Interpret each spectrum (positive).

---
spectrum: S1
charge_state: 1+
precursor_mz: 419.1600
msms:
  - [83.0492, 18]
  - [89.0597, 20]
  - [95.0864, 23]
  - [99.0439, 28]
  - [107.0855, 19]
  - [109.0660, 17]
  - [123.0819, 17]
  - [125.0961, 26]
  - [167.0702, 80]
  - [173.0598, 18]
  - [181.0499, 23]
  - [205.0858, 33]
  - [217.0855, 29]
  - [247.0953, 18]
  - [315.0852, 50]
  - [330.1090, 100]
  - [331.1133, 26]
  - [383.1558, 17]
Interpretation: Low-mass fragments fit 107.0855 C8H11+, 95.0864 C7H11+, 89.0597 C4H9O2+. Often a marker: 89.0597 (polyethylene glycol unit); isomers are possible. No formula scored well. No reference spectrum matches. tR 3.2 min.

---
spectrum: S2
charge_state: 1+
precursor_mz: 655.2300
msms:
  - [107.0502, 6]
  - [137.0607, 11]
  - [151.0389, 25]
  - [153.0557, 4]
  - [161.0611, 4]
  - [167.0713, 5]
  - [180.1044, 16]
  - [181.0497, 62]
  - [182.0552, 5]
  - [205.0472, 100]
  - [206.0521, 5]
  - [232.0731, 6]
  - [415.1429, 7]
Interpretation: Low-mass fragments fit 137.0607 C8H9O2+, 107.0502 C7H7O+. No formula scored well. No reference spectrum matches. tR 3.1 min.

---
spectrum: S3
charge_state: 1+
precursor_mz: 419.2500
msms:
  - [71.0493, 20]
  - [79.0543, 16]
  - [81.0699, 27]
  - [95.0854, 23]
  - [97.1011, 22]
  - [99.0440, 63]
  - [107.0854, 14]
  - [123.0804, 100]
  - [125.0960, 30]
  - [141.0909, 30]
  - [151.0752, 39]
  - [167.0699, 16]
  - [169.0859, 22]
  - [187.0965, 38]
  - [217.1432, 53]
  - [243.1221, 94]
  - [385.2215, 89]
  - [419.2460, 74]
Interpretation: Low-mass fragments fit 107.0854 C8H11+, 97.1011 C7H13+, 95.0854 C7H11+, 81.0699 C6H9+, 79.0543 C6H7+. No formula scored well. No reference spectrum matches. tR 3.5 min.

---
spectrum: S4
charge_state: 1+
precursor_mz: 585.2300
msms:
  - [125.0612, 8]
  - [137.0613, 9]
  - [151.0391, 34, "C8H7O3+"]
  - [153.0546, 27, "C8H9O3+"]
  - [167.0703, 16, "C9H11O3+"]
  - [181.0519, 9]
  - [189.0934, 7]
  - [219.1021, 12, "C13H15O3+"]
  - [253.0857, 12, "C16H13O3+"]
  - [299.1317, 9, "C11H23O9+"]
  - [313.1106, 9, "C11H21O10+"]
  - [327.1219, 45, "C19H19O5+"]
  - [328.1256, 12]
  - [329.1422, 9, "C12H25O10+"]
  - [341.1443, 8, "C13H25O10+"]
  - [359.1486, 100, "C20H23O6+"]
  - [360.1523, 23]
  - [371.1547, 8, "C14H27O11+"]
Interpretation: Likely formula C31H36O11 ([M+H]+, ion C31H37O11+). tR 3.4 min.
Ranked candidates for C31H36O11 [M+H]+: COc1cc(C(=O)C(CO)Oc2c(OC)cc(C3Oc4c(OC)cc(CCCO)cc4C3CO)cc2OC)ccc1O (in silico) 0.17; COC1=CC2(C=C(OC)C1=O)C(CO)C(c1ccc(O)c(OC)c1)OC2C(CO)Oc1ccc(C=CCO)cc1OC 0.03; not listed 0.80

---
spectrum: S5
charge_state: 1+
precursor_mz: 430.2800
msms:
  - [81.0700, 22, "C6H9+"]
  - [95.0855, 17, "C7H11+"]
  - [97.1012, 34, "C7H13+"]
  - [99.0440, 28, "C5H7O2+"]
  - [107.0855, 19, "C8H11+"]
  - [123.0804, 31]
  - [125.0962, 63]
  - [127.0754, 25, "C7H11O2+"]
  - [127.1118, 17, "C8H15O+"]
  - [139.0757, 17, "C8H11O2+"]
  - [151.0754, 21, "C9H11O2+"]
  - [153.0911, 15, "C9H13O2+"]
  - [189.1121, 35, "C9H17O4+"]
  - [209.1172, 30, "C12H17O3+"]
  - [227.1274, 18, "C12H19O4+"]
  - [249.0754, 100]
  - [287.1480, 37, "C14H23O6+ (C8H17NO lost)"]
  - [377.2330, 18, "C22H33O5+ (2 H2O + NH3 lost)"]
Interpretation: Likely formula C22H36O7 ([M+NH4]+, ion C22H40NO7+). tR 3.3 min.

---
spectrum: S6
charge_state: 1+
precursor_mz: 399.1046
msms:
  - [95.0491, 9, "C6H7O+"]
  - [99.0440, 21, "C5H7O2+"]
  - [109.0648, 11, "C7H9O+"]
  - [123.0805, 9]
  - [125.0962, 8]
  - [127.0754, 16, "C7H11O2+"]
  - [151.0390, 15, "C8H7O3+"]
  - [165.0910, 9, "C10H13O2+"]
  - [176.0444, 10, "C8H9NaO3+•"]
  - [183.1018, 9, "C10H15O3+"]
  - [187.0370, 19, "C9H8NaO3+"]
  - [201.0524, 25, "C10H10NaO3+ (C9H10O5 lost)"]
  - [204.0394, 58, "C9H9NaO4+•"]
  - [218.0549, 24, "C10H11NaO4+•"]
  - [249.1116, 12, "C14H17O4+ (C5H3NaO4 lost)"]
  - [365.1960, 10]
  - [377.1394, 11]
  - [399.1057, 100, "C19H20NaO8+ precursor"]
Interpretation: Tentative composition C19H20NaO8+. tR 3.0 min.

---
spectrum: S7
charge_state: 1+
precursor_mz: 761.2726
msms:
  - [81.0335, 27, "C5H5O+"]
  - [83.0498, 17, "C5H7O+"]
  - [91.0548, 17, "C7H7+"]
  - [137.0599, 50, "C8H9O2+"]
  - [151.0771, 19]
  - [153.0544, 27, "C8H9O3+"]
  - [161.0608, 15, "C10H9O2+"]
  - [167.0701, 100, "C9H11O3+"]
  - [181.0520, 21]
  - [191.0730, 19]
  - [323.0909, 30, "C19H15O5+"]
  - [327.1263, 23, "C12H23O10+"]
  - [335.0969, 26, "C13H19O10+"]
  - [353.1012, 49, "C20H17O6+"]
  - [354.1115, 17, "C20H18O6+•"]
  - [355.1169, 51, "C20H19O6+"]
  - [367.1176, 32, "C21H19O6+"]
  - [369.1392, 16, "C14H25O11+"]
Interpretation: Likely formula C41H44O14 ([M+H]+, ion C41H45O14+). tR 3.5 min.

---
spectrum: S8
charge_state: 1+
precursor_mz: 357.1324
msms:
  - [59.0495, 31, "C3H7O+"]
  - [81.0699, 29, "C6H9+"]
  - [95.0853, 42, "C7H11+"]
  - [99.0439, 40, "C5H7O2+"]
  - [107.0855, 37, "C8H11+"]
  - [123.0804, 33]
  - [125.0960, 47]
  - [127.1118, 27, "C8H15O+"]
  - [135.0805, 31]
  - [137.0597, 100, "C8H9O2+"]
  - [151.0389, 33, "C8H7O3+"]
  - [155.1066, 31, "C9H15O2+"]
  - [203.0701, 46, "C12H11O3+ (C8H10O3 lost)"]
  - [295.0960, 31, "C18H15O4+ (C2H6O2 lost)"]
  - [305.1785, 30]
  - [323.1895, 29]
  - [327.1219, 60, "C19H19O5+ (CH2O lost)"]
  - [357.1322, 29, "C20H21O6+ precursor"]
Interpretation: Likely formula C20H20O6 ([M+H]+, ion C20H21O6+). This scan alone may not settle the call. tR 3.5 min.
Ranked candidates for C20H20O6 [M+H]+: Balanophonin, COc1cc(C2Oc3c(OC)cc(C=CC=O)cc3C2CO)ccc1O 0.12; not listed 0.88

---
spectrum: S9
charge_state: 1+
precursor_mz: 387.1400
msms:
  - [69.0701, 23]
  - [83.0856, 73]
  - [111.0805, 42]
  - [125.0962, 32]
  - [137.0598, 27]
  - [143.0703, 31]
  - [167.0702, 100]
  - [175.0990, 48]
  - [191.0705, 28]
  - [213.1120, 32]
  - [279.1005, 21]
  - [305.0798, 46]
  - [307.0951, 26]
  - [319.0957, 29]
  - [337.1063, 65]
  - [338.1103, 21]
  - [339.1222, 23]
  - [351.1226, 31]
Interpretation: Low-mass fragments fit 83.0856 C6H11+, 69.0701 C5H9+. Formula candidates: C14H28O10P+, score 0.27; C19H24NaO7+, score 0.09. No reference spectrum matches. tR 3.4 min.

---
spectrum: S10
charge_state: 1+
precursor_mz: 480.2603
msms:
  - [85.0284, 12, "C4H5O2+"]
  - [89.0597, 15, "C4H9O2+"]
  - [97.1010, 6, "C7H13+"]
  - [107.0491, 100, "C7H7O+"]
  - [107.0854, 6, "C8H11+"]
  - [108.0525, 8]
  - [125.0963, 12]
  - [133.0648, 7, "C9H9O+"]
  - [133.0860, 7, "C6H13O3+"]
  - [137.0598, 17, "C8H9O2+"]
  - [147.0803, 8, "C10H11O+"]
  - [176.0836, 5]
  - [189.1274, 25, "C13H17O+"]
  - [227.1280, 6, "C12H19O4+"]
  - [246.0885, 6]
  - [283.1685, 44, "C19H23O2+ (C6H15NO6 lost)"]
  - [284.1717, 10]
  - [447.3458, 7]
Interpretation: [M+NH4]+ of C25H34O8; probably OCC1OC(OC(CCCCc2ccc(O)cc2)CCc2ccc(O)cc2)C(O)C(O)C1O or a near isomer. tR 3.3 min.
Ranked candidates for C25H34O8 [M+NH4]+: OCC1OC(OC(CCCCc2ccc(O)cc2)CCc2ccc(O)cc2)C(O)C(O)C1O 0.75; OCC1OC(Oc2ccc(CCCCC(O)CCc3ccc(O)cc3)cc2)C(O)C(O)C1O 0.07; not listed 0.18

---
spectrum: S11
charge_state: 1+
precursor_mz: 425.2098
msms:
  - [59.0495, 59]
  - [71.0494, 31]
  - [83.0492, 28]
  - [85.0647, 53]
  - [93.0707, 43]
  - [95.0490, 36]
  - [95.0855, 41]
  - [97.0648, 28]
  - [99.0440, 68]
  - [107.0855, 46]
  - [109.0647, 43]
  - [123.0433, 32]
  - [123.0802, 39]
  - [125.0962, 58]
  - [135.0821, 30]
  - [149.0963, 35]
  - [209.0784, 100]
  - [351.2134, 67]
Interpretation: Low-mass fragments fit 107.0855 C8H11+, 95.0855 C7H11+, 93.0707 C7H9+, 59.0495 C3H7O+. No formula scored well. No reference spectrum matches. tR 3.5 min.

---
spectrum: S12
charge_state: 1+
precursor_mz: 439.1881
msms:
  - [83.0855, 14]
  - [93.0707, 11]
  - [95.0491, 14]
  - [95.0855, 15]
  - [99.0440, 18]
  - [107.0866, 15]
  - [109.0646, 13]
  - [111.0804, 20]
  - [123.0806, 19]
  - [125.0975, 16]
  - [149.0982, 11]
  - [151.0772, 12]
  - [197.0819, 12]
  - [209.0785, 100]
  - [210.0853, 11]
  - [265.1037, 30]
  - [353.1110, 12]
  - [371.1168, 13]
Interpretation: Low-mass fragments fit 107.0866 C8H11+, 95.0855 C7H11+, 93.0707 C7H9+, 83.0855 C6H11+. No formula scored well. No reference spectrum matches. tR 3.4 min.

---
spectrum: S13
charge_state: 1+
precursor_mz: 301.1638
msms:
  - [79.0543, 6, "C6H7+"]
  - [81.0700, 8, "C6H9+"]
  - [93.0699, 12, "C7H9+"]
  - [95.0855, 19, "C7H11+"]
  - [107.0492, 12, "C7H7O+ (C8H18O5 lost)"]
  - [107.0856, 12, "C8H11+ (C7H14O6 lost)"]
  - [119.0857, 7, "C9H11+ (C6H14O6 lost)"]
  - [121.1012, 11, "C9H13+ (C6H12O6 lost)"]
  - [135.1170, 41, "C10H15+ (C5H10O6 lost)"]
  - [137.0599, 6, "C8H9O2+ (C7H16O4 lost)"]
  - [145.1013, 19, "C11H13+ (C4H12O6 lost)"]
  - [163.1117, 66, "C11H15O+ (C4H10O5 lost)"]
  - [164.1151, 9]
  - [181.1224, 15, "C11H17O2+ (C4H8O4 lost)"]
  - [227.1277, 100, "C12H19O4+ (C3H6O2 lost)"]
  - [228.1311, 17]
  - [283.1534, 29, "C15H23O5+ (H2O lost)"]
  - [284.1563, 7]
Interpretation: Likely formula C15H24O6 ([M+H]+, ion C15H25O6+). tR 3.0 min.

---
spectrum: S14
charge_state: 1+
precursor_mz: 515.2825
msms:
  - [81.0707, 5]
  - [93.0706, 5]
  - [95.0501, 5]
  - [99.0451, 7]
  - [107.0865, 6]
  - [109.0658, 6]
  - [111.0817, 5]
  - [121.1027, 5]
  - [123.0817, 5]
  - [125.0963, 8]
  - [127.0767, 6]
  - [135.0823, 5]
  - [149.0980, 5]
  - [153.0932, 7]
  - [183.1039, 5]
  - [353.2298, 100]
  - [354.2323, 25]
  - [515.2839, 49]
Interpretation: Losses from the precursor: C6H10O5 to 353.2298. Low-mass fragments fit 109.0658 C7H9O+, 107.0865 C8H11+, 99.0451 C5H7O2+, 95.0501 C6H7O+. No formula scored well. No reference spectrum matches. tR 3.3 min.

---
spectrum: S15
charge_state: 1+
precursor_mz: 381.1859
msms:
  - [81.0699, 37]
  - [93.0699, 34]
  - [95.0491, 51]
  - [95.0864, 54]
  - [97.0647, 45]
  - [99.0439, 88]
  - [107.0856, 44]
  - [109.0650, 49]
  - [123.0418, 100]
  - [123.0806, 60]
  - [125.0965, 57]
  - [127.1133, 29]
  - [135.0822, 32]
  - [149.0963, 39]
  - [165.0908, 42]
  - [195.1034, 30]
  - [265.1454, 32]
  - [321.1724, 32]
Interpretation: Low-mass fragments fit 107.0856 C8H11+, 95.0864 C7H11+, 93.0699 C7H9+, 81.0699 C6H9+. No formula scored well. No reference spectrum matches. tR 3.3 min.

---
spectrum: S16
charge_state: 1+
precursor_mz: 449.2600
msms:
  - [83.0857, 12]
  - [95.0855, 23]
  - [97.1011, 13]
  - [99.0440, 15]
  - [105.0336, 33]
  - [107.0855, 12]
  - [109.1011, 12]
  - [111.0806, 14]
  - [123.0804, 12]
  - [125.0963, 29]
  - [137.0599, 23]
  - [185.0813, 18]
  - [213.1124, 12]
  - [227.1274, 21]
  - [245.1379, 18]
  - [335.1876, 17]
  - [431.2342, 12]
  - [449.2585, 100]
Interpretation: Low-mass fragments fit 109.1011 C8H13+, 107.0855 C8H11+, 97.1011 C7H13+, 95.0855 C7H11+, 83.0857 C6H11+. No formula scored well. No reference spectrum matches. tR 3.4 min.

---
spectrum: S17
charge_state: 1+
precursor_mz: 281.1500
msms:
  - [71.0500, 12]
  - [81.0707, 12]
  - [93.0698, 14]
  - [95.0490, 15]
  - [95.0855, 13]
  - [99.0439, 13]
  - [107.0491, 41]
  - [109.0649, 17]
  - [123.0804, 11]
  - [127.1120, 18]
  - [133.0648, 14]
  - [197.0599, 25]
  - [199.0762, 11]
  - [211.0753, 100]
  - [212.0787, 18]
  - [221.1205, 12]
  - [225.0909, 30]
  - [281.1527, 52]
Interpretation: Low-mass fragments fit 95.0855 C7H11+, 93.0698 C7H9+, 81.0707 C6H9+, 71.0500 C4H7O+. No formula scored well. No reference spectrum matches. tR 3.2 min.

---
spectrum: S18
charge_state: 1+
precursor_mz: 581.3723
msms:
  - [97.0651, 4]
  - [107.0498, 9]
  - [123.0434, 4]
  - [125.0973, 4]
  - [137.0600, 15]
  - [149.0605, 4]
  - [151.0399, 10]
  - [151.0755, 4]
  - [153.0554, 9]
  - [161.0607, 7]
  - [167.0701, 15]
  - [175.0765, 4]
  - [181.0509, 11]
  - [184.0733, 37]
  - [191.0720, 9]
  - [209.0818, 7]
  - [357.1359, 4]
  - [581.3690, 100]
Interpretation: Low-mass fragments fit 107.0498 C7H7O+. No formula scored well. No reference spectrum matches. tR 3.4 min.

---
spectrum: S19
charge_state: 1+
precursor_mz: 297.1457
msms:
  - [105.0698, 6, "C8H9+ (C11H12O3 lost)"]
  - [107.0491, 57, "C7H7O+ (C12H14O2 lost)"]
  - [108.0524, 4]
  - [109.0648, 7, "C7H9O+ (C12H12O2 lost)"]
  - [111.0804, 5, "C7H11O+ (C12H10O2 lost)"]
  - [133.0648, 100, "C9H9O+ (C10H12O2 lost)"]
  - [134.0681, 11]
  - [177.0911, 5, "C11H13O2+ (C8H8O lost)"]
  - [191.1068, 7, "C12H15O2+ (C7H6O lost)"]
Interpretation: Tentative composition C19H21O3+. This scan alone may not settle the call. tR 3.2 min.

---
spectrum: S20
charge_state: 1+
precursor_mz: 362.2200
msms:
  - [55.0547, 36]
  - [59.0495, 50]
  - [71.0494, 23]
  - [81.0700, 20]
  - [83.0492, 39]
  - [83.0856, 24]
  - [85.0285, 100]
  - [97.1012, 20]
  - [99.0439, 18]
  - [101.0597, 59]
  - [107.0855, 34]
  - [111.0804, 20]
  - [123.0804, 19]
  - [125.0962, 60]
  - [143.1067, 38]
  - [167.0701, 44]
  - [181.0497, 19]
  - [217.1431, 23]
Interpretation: Low-mass fragments fit 107.0855 C8H11+, 97.1012 C7H13+, 85.0285 C4H5O2+, 83.0856 C6H11+, 81.0700 C6H9+, 59.0495 C3H7O+, 55.0547 C4H7+. No formula scored well. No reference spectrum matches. tR 3.3 min.

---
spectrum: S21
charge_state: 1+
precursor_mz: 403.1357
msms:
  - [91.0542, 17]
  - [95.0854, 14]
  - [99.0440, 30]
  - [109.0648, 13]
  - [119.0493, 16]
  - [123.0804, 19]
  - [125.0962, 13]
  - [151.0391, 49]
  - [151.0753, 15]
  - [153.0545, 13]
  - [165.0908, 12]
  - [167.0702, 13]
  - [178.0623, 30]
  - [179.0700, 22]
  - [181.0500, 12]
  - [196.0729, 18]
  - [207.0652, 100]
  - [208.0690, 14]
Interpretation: Low-mass fragments fit 95.0854 C7H11+, 91.0542 C7H7+. Often a marker: 91.0542 (benzyl or tropylium); isomers are possible. Formula candidates: C21H23O8+, score 0.17; C19H24NaO8+, score 0.12; C16H23N2O10+, score 0.10. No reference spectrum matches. tR 3.2 min.

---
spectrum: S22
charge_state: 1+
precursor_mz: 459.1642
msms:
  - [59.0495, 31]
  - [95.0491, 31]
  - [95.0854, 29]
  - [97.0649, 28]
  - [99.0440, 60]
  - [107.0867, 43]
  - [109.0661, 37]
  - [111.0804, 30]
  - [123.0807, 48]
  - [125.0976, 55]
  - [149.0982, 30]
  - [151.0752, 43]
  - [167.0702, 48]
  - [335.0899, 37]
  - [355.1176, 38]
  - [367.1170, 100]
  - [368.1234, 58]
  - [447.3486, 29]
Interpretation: Low-mass fragments fit 107.0867 C8H11+, 95.0854 C7H11+, 59.0495 C3H7O+. No formula scored well. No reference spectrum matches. tR 3.2 min.

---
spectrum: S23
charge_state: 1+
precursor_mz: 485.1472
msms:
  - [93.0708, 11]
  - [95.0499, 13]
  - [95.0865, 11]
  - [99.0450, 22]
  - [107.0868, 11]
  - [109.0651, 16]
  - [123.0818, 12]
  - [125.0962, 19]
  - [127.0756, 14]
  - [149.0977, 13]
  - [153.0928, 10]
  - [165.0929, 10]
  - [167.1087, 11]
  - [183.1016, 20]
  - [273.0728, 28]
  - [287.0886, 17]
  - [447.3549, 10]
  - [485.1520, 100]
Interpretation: Low-mass fragments fit 99.0450 C5H7O2+, 95.0865 C7H11+, 95.0499 C6H7O+, 93.0708 C7H9+. No formula scored well. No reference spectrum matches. tR 3.3 min.

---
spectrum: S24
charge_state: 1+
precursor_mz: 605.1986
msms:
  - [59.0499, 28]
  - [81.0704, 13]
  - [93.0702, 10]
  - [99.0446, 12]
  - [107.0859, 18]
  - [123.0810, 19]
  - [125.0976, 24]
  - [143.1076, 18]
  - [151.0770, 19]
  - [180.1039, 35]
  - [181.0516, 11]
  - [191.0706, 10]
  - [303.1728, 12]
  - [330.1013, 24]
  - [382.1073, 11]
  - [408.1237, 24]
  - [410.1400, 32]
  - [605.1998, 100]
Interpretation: Low-mass fragments fit 143.1076 C8H15O2+, 107.0859 C8H11+, 99.0446 C5H7O2+, 93.0702 C7H9+, 81.0704 C6H9+, 59.0499 C3H7O+. No formula scored well. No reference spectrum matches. tR 3.5 min.

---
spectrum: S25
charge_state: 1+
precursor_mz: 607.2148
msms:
  - [59.0499, 6, "C3H7O+"]
  - [125.0972, 5]
  - [159.0432, 5, "C10H7O2+"]
  - [167.0720, 7]
  - [177.0549, 6, "C10H9O3+"]
  - [180.1040, 13]
  - [301.1587, 16, "C22H21O+"]
  - [303.1716, 11, "C20H24NaO+"]
  - [317.1541, 20, "C22H21O2+"]
  - [330.1028, 13]
  - [371.1148, 7, "C20H19O7+"]
  - [382.1443, 11]
  - [394.1453, 17]
  - [397.1331, 18]
  - [411.1470, 7]
  - [412.1497, 100]
  - [413.1540, 34]
  - [607.2150, 80, "C31H36NaO11+ precursor"]
Interpretation: Tentative composition C31H36NaO11+. tR 3.4 min.
Ranked candidates for C31H36O11 [M+Na]+: Hedyotol C, COc1cc(C(O)C(CO)Oc2c(OC)cc(C3OCC4C(c5ccc(O)c(OC)c5)OCC34)cc2OC)ccc1O 0.10; buddlenol B, COc1cc(C(O)C(CO)Oc2c(OC)cc(C3Oc4c(OC)cc(C=CCO)cc4C3CO)cc2OC)ccc1O 0.09; not listed 0.81

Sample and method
Organism or sample type: Homo sapiens
Acquired on: Q Exactive
Study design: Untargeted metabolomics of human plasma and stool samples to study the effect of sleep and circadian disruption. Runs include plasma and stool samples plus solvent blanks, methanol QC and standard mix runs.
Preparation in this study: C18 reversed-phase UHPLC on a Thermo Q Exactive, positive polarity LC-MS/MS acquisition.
Method: C18 RP-UHPLC, positive mode, Q Exactive
Material: feces
Data set: ONR HumanStudy
Accession: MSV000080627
